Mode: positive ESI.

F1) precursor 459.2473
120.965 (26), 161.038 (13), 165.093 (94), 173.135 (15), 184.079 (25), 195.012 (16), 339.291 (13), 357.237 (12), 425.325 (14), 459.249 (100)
Composition C21H41NaO7P+; not identified further. This scan alone may not settle the call. Much of the strong signal is not assigned to this ion. RT = 501 s

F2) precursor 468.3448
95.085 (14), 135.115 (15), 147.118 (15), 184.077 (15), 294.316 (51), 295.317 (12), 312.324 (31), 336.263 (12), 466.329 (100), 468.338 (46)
Composition C23H51NO6P+; not identified further. This scan alone may not settle the call. RT = 501 s

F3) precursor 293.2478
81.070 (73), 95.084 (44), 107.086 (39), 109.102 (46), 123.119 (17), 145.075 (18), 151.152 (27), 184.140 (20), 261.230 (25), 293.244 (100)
Small ions: 107.086 C8H11+, 81.070 C6H9+. RT = 502 s

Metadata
Species: Homo sapiens
Acquired on: maXis 4G
Preparation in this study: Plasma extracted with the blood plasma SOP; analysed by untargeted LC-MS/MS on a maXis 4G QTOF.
Clinical group: liver cirrhosis
Material: blood plasma
Title: Nobel twin study blood plasma
MassIVE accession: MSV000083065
